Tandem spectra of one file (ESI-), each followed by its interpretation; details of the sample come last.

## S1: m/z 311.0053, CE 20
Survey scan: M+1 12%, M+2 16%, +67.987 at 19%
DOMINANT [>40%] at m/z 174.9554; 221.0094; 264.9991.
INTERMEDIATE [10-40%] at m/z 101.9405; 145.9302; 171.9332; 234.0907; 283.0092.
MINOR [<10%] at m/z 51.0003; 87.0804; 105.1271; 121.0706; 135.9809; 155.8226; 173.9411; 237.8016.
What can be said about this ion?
Neutral losses: CO to 283.0092, CH2O2 to 264.9991. RT = 307 s

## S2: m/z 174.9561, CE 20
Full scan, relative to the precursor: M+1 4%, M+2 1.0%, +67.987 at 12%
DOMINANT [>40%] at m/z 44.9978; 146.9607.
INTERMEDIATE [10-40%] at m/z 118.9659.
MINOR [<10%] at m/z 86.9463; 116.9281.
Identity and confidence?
Reads as inorganic or metal-containing ion. Estimated probability 0.80. RT = 304 s

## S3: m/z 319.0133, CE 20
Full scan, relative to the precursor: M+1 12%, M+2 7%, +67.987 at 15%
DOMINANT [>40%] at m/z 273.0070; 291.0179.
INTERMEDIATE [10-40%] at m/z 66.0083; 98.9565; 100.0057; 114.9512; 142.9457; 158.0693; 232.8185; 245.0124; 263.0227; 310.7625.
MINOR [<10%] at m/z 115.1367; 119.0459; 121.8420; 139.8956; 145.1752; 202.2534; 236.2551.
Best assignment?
Neutral losses: CO to 291.0179, CH2O2 to 273.0070, C2H2O3 to 245.0124. RT = 305 s

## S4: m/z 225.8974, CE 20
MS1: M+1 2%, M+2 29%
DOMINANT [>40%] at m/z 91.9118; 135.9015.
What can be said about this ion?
Reads as inorganic or metal-containing ion. This scan alone may not settle the call. Estimated probability 0.78. RT = 305 s

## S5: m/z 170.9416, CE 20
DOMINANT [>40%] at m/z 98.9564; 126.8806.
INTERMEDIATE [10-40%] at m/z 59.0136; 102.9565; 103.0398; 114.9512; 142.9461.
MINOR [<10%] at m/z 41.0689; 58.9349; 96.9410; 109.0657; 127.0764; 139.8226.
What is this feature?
Reads as inorganic or metal-containing ion. Estimated probability 0.80. The spectrum may be mixed. RT = 304 s

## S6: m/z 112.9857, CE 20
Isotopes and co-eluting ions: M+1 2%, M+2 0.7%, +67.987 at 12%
DOMINANT [>40%] at m/z 44.9978; 68.9954 [CF3-].
What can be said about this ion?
[M-H]- of C2HF3O2, probably Trifluoroacetic acid, O=C(O)C(F)(F)F. Estimated probability 0.81. RT = 304 s.
Structure candidates for C2HF3O2 [M-H]-, most likely first: Trifluoroacetic acid, O=C(O)C(F)(F)F (0.81); something else (0.19)

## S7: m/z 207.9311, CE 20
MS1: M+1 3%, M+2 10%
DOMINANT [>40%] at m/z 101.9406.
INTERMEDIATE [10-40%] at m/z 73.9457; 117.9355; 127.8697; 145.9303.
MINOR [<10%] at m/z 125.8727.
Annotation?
Reads as inorganic or metal-containing ion. Estimated probability 0.80. RT = 305 s

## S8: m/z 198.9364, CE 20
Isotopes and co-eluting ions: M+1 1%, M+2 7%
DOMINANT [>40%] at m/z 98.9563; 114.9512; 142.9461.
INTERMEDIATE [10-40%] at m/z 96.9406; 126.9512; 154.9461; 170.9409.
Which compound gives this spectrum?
Reads as inorganic or metal-containing ion. Estimated probability 0.80. RT = 306 s

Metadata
Organism: Homo sapiens
MS platform: Thermo Orbitrap Fusion Lumos Tribrid
Preparation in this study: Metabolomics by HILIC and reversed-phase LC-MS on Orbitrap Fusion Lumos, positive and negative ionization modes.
Sample metadata: method: reversed-phase negative mode; treatment: rapamycin (mTOR inhibitor); health: leukemia, short-term responder to CD19 CAR T therapy; material: CAR-T cells; outcome: Short term responders
Project: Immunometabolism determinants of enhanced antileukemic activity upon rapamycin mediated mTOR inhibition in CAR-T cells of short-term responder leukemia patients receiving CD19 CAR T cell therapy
